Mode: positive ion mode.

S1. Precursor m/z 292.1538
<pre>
• (204.1019,2%) (C12H14NO2+ (loss of C4H8O2))
• (214.1232,2%) (C14H16NO+ (loss of C2H6O3))
• (218.1181,2%) (C13H16NO2+ (loss of C3H6O2))
• (230.1545,2%) (C15H20NO+ (loss of CH2O3))
• (232.1340,3%) (C14H18NO2+ (loss of C2H4O2))
• (246.1133,2%) (C14H16NO3+ (loss of C2H6O))
• (246.1501,2%)
• (247.1077,3%)
• (274.1133,5%)
• (274.1461,7%)
• (274.1812,3%)
• (275.1048,2%)
• (275.1392,4%)
• (292.1554,100%) (C16H22NO4+ precursor)
</pre>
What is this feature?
C16H22NO4+; most likely C16H21NO4 as [M+H]+. No structure assigned. (p = 0.73). Retention 183 s.
Structure candidates for C16H21NO4 [M+H]+, most likely first: 4-cyano-4-(3,4-dimethoxyphenyl)-5-methylhexanoic acid, COc1ccc(C(C#N)(CCC(=O)O)C(C)C)cc1OC (22%); not listed (78%)

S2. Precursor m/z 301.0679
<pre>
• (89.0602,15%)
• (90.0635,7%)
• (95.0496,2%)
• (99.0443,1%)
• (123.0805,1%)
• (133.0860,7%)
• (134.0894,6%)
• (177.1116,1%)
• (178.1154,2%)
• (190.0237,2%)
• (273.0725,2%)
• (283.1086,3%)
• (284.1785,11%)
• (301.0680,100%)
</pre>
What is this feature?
The ion is C14H14NaO6+. This ion alone may not settle the call. Retention 179 s.

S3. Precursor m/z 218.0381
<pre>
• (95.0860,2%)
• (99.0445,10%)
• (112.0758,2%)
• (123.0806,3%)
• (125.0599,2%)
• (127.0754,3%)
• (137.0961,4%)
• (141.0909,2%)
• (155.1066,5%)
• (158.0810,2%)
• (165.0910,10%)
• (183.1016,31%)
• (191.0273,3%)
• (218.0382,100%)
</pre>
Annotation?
Tentative composition C10H8N3OS+. This spectrum alone may not be enough to confirm it. Retention 182 s.

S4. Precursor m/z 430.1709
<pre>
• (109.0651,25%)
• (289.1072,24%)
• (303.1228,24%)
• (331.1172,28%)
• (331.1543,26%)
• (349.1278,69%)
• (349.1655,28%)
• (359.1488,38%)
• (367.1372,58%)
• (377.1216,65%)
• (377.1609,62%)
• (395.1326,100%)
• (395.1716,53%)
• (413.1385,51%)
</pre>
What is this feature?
Reads as metal adduct ion. (p = 0.53). Retention 235 s.

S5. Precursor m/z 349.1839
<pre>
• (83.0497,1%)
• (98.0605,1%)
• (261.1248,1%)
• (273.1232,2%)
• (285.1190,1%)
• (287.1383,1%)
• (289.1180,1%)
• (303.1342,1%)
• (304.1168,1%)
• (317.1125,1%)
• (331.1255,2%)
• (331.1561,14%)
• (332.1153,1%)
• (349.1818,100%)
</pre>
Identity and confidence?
Tentative composition C14H30NaO8+. This ion alone may not settle the call. Retention 178 s.

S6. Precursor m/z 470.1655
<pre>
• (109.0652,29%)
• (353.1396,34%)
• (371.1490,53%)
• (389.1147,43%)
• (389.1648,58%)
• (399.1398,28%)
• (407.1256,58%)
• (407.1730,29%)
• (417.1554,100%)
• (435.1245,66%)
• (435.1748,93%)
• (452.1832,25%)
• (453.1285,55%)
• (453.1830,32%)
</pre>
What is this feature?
Low-mass fragments fit 109.0652 C7H9O+. No confident formula. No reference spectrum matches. Retention 248 s.

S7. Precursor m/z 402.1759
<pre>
• (89.0603,33%) (C4H9O2+)
• (133.0860,19%)
• (189.0910,19%) (C12H13O2+)
• (303.1225,31%) (C17H19O5+ (loss of CH9NO4))
• (307.1170,18%) (C16H19O6+ (loss of C2H9NO3))
• (321.1329,43%) (C17H21O6+ (loss of CH7NO3))
• (331.1226,23%)
• (331.1514,23%)
• (339.1425,33%)
• (349.1273,66%)
• (349.1650,30%)
• (367.1386,100%) (C18H23O8+ (loss of H2O + NH3))
• (367.1749,19%)
• (385.1469,46%)
</pre>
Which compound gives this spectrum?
C18H28NO9+; most likely C18H24O9 as [M+NH4]+. No structure assigned. (p = 0.89). Retention 232 s.

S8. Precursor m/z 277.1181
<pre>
• (147.0441,4%) (C9H7O2+)
• (161.0961,3%)
• (187.1238,3%) (C12H15N2+ (loss of C2H2O4))
• (217.1010,5%)
• (231.1140,23%) (C13H15N2O2+ (loss of CH2O2))
• (232.0969,3%) (C13H14NO3+ (loss of CH3NO))
• (233.1292,3%) (C13H17N2O2+ (loss of CO2))
• (245.0936,7%)
• (245.1285,8%)
• (259.0702,6%)
• (259.1076,37%) (C14H15N2O3+ (loss of H2O))
• (259.1436,11%)
• (260.1291,3%)
• (277.1184,100%) (C14H17N2O4+ precursor)
</pre>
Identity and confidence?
C14H17N2O4+; most likely C14H16N2O4 as [M+H]+. No structure assigned. (p = 0.71). Retention 204 s.

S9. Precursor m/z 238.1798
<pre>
• (95.0859,1%) (C7H11+)
• (121.0653,1%) (C8H9O+)
• (122.0602,2%) (C7H8NO+)
• (133.1014,1%)
• (138.0914,4%) (C8H12NO+)
• (150.0907,1%) (C9H12NO+ (loss of C5H12O))
• (164.1068,1%) (C10H14NO+ (loss of C4H10O))
• (178.0852,3%)
• (192.1010,3%)
• (206.0803,2%)
• (220.0965,7%)
• (220.1320,6%)
• (220.1680,3%)
• (238.1800,100%) (C14H24NO2+ precursor)
</pre>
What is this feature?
Tentative composition C14H24NO2+. (p = 0.89). Retention 201 s.

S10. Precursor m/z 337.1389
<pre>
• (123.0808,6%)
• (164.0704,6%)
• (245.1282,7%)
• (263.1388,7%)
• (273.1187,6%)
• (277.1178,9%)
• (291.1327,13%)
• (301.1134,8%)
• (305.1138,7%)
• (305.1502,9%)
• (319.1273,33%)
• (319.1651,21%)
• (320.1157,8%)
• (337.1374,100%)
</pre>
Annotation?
Mass differences fit CH4O to 305.1138, C2H4O2 to 277.1178, C2H2O3 to 263.1388. No confident formula. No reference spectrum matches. Retention 186 s.

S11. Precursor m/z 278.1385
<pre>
• (185.0830,2%)
• (200.1060,2%)
• (214.1225,2%)
• (217.0844,4%)
• (218.0797,2%)
• (218.1164,7%)
• (228.1016,11%) (C14H14NO2+ (loss of CH6O2))
• (232.0936,3%)
• (232.1312,6%)
• (246.1119,100%) (C14H16NO3+ (loss of CH4O))
• (260.0973,6%)
• (260.1284,9%) (C15H18NO3+ (loss of H2O))
• (260.1660,6%)
• (278.1388,52%) (C15H20NO4+ precursor)
</pre>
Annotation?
C15H20NO4+; most likely C15H19NO4 as [M+H]+. No structure assigned. (p = 0.86). Retention 246 s.

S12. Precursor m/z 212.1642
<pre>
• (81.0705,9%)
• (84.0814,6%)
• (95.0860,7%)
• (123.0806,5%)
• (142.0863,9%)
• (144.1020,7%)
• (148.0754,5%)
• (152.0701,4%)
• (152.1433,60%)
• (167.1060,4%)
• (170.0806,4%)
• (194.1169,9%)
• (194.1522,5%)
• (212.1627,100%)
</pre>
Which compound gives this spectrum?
Mass differences fit C2H4O2 to 152.1433, C5H8 to 144.1020. Formula candidates: C12H22NO2+ 0.82. Assuming C12H22NO2+: peaks explained: 167.1060 C10H15O2+, 152.1433 C10H18N+, 144.1020 C7H14NO2+, 142.0863 C7H12NO2+, 95.0860 C7H11+, 84.0814 C5H10N+, 81.0705 C6H9+. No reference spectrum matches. Retention 196 s.

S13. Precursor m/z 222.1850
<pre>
• (105.0701,2%) (C8H9+)
• (108.0810,2%) (C7H10N+)
• (120.0812,1%) (C8H10N+)
• (131.0857,2%)
• (145.1012,2%)
• (162.0905,1%)
• (176.1060,3%)
• (176.1426,2%) (C12H18N+ (loss of C2H6O))
• (187.1480,4%) (C14H19+ (loss of H2O + NH3))
• (204.0646,2%)
• (204.1011,6%)
• (204.1382,5%)
• (204.1743,2%) (C14H22N+ (loss of H2O))
• (222.1849,100%) (C14H24NO+ precursor)
</pre>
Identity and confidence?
C14H24NO+; most likely C14H23NO as [M+H]+. No structure assigned. (p = 0.72). Retention 203 s.

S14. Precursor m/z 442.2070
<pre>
• (315.1230,20%) (C18H19O5+)
• (317.1395,22%) (C18H21O5+)
• (333.1332,27%) (C18H21O6+)
• (343.1169,26%) (C19H19O6+ (loss of C2H13NO3))
• (343.1545,33%) (C20H23O5+ (loss of CH9NO4))
• (361.1281,61%) (C19H21O7+ (loss of C2H11NO2))
• (361.1658,31%) (C20H25O6+ (loss of CH7NO3))
• (371.1487,29%) (C21H23O6+ (loss of H9NO3))
• (379.1363,64%)
• (389.1218,45%)
• (389.1602,51%) (C21H25O7+ (loss of 2 H2O + NH3))
• (407.1331,100%)
• (407.1727,58%)
• (425.1380,72%)
</pre>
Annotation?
C21H32NO9+; most likely C21H28O9 as [M+NH4]+. No structure assigned. (p = 0.89). Retention 259 s.

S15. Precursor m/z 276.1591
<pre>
• (139.0388,3%) (C7H7O3+)
• (152.0704,3%) (C8H10NO2+)
• (160.0753,3%) (C10H10NO+)
• (178.0860,7%) (C10H12NO2+ (loss of C6H10O))
• (181.0856,2%) (C10H13O3+ (loss of C6H9N))
• (223.0965,3%)
• (223.1321,2%) (C13H19O3+ (loss of C3H3N))
• (230.1191,2%)
• (241.1068,4%)
• (241.1433,2%)
• (258.1155,3%)
• (258.1498,5%) (C16H20NO2+ (loss of H2O))
• (259.1135,2%)
• (276.1599,100%) (C16H22NO3+ precursor)
</pre>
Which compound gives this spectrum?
C16H22NO3+; most likely C16H21NO3 as [M+H]+. No structure assigned. (p = 0.77). Retention 199 s.

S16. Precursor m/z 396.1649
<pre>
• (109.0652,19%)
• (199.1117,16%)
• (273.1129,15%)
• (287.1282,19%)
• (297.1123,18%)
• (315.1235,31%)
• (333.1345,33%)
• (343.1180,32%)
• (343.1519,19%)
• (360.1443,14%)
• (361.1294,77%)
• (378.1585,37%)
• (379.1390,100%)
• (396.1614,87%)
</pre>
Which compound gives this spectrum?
Mass differences fit NH3 to 379.1390, H2O + NH3 to 361.1294, 2 H2O to 360.1443. Low-mass fragments fit 109.0652 C7H9O+. No confident formula. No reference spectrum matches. Retention 209 s.

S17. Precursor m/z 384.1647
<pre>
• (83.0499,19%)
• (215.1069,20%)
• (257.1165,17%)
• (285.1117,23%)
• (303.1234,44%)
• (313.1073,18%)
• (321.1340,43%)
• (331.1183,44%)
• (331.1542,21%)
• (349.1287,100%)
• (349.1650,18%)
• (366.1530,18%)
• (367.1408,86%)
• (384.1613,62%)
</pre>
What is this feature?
Mass differences fit H2O + NH3 to 349.1287. No confident formula. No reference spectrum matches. Retention 195 s.

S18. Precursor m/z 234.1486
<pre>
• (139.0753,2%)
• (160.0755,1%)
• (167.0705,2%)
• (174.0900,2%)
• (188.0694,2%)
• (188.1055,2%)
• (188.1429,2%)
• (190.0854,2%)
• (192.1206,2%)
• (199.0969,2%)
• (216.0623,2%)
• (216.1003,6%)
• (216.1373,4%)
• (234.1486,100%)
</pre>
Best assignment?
Tentative composition C14H20NO2+. Retention 211 s.

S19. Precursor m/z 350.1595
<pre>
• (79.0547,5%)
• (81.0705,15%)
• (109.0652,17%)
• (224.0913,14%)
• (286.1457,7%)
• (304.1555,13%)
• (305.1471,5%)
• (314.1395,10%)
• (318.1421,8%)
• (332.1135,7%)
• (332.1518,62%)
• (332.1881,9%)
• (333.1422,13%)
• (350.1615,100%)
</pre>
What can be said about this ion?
Tentative composition C18H24NO6+. This ion alone may not settle the call. Retention 214 s.

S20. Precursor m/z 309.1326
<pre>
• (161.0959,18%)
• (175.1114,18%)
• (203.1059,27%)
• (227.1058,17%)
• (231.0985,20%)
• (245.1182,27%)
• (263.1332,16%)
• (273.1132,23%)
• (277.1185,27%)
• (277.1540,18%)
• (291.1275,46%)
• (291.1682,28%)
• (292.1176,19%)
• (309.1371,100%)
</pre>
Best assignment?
Mass differences fit 2 H2O to 273.1132, CH2O2 + H2O to 245.1182. No confident formula. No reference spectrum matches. Retention 250 s.

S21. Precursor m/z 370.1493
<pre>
• (141.0657,48%)
• (271.1334,40%)
• (289.1086,37%)
• (289.1445,52%)
• (299.1288,31%)
• (307.1185,43%) (C16H19O6+ (loss of CH5NO2))
• (307.1548,29%)
• (317.1022,29%) (C17H17O6+ (loss of 2 H2O + NH3))
• (317.1393,66%)
• (335.1130,85%) (C17H19O7+ (loss of H2O + NH3))
• (335.1504,100%)
• (352.1769,40%)
• (353.1242,82%) (C17H21O8+ (loss of NH3))
• (353.1608,65%)
</pre>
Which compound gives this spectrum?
The ion is C17H24NO8+. (p = 0.99). Retention 232 s.

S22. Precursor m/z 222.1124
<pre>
• (131.0857,6%) (C10H11+ (loss of C2H5NO3))
• (145.1012,5%)
• (146.0963,7%) (C10H12N+ (loss of C2H4O3))
• (159.1163,4%)
• (162.0911,10%) (C10H12NO+ (loss of C2H4O2))
• (176.1066,13%) (C11H14NO+ (loss of CH2O2))
• (187.1481,13%)
• (190.0856,7%) (C11H12NO2+ (loss of CH4O))
• (204.0635,4%)
• (204.1014,14%) (C12H14NO2+ (loss of H2O))
• (204.1384,5%)
• (204.1741,4%)
• (205.1220,12%)
• (222.1119,100%) (C12H16NO3+ precursor)
</pre>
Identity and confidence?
C12H16NO3+; most likely C12H15NO3 as [M+H]+. No structure assigned. (p = 0.85). Retention 177 s.

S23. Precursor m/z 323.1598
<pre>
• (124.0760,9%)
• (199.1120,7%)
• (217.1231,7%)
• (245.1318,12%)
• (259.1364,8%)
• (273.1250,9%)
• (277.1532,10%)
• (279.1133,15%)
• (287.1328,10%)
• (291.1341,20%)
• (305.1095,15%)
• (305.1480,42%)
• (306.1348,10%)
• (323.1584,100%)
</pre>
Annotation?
Mass differences fit NH3 to 306.1348, CH4O to 291.1341. Low-mass fragments fit 124.0760 C7H10NO+. No confident formula. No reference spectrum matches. Retention 224 s.

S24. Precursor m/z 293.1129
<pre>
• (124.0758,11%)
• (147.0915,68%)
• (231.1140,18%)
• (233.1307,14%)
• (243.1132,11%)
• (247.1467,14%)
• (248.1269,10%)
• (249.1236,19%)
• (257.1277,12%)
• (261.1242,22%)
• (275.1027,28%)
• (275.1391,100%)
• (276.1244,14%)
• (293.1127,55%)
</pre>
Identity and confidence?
C14H17N2O5+; most likely C14H16N2O5 as [M+H]+. No structure assigned. Retention 195 s.

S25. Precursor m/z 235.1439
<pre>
• (119.0857,3%)
• (146.0840,4%)
• (147.0807,2%)
• (161.0960,2%)
• (175.1238,5%) (C11H15N2+ (loss of C2H4O2))
• (188.0943,4%)
• (189.1047,3%)
• (190.0858,2%)
• (203.1178,100%) (C12H15N2O+ (loss of CH4O))
• (217.0606,3%)
• (217.0974,4%)
• (217.1345,12%) (C13H17N2O+ (loss of H2O))
• (235.1446,64%) (C13H19N2O2+ precursor)
</pre>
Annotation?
C13H19N2O2+; most likely C13H18N2O2 as [M+H]+. No structure assigned. (p = 0.71). Retention 207 s.

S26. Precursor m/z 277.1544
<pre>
• (147.0916,6%) (C9H11N2+)
• (200.1068,5%) (C13H14NO+ (loss of C2H7NO2))
• (202.1082,3%)
• (217.0968,4%) (C12H13N2O2+ (loss of C3H8O))
• (217.1355,5%)
• (228.1023,4%) (C14H14NO2+ (loss of CH7NO))
• (231.1143,18%)
• (232.0962,3%)
• (245.0939,4%)
• (245.1283,92%) (C14H17N2O2+ (loss of CH4O))
• (259.1069,19%)
• (259.1434,11%) (C15H19N2O2+ (loss of H2O))
• (260.1288,3%)
• (277.1549,100%) (C15H21N2O3+ precursor)
</pre>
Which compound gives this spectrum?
Tentative composition C15H21N2O3+. (p = 0.74). Retention 221 s.
Structure candidates for C15H20N2O3 [M+H]+, most likely first: COC12ONC(c3ccccc3O)C1N1CCC2CC1 (17%); not listed (83%)

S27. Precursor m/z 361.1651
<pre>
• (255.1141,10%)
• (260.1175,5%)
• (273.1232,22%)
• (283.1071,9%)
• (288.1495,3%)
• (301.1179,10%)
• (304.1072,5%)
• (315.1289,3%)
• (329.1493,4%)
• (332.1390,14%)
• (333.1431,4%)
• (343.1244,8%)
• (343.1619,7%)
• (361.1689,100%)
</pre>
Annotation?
No confident formula. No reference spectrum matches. Retention 259 s.

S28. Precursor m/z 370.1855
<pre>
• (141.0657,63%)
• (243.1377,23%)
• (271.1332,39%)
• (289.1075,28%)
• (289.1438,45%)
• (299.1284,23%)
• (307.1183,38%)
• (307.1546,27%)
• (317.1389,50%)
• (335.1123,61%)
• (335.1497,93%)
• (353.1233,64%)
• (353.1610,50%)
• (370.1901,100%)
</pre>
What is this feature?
Mass differences fit H2O + NH3 to 335.1497. Low-mass fragments fit 141.0657 C6H9N2O2+. No confident formula. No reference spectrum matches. Retention 239 s.

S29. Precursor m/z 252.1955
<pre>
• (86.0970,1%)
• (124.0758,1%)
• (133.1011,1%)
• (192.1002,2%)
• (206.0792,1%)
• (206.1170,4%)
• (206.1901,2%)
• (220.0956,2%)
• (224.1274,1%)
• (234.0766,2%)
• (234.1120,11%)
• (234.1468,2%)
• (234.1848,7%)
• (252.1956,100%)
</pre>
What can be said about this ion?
The ion is C15H26NO2+. Retention 224 s.

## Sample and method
Source given for the study: environmental samples
Mass spectrometer: Q Exactive
Preparation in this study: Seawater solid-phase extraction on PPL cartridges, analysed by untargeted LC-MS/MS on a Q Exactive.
Material: coastal sea water DOM
Extract: PPL solid-phase extraction
Title: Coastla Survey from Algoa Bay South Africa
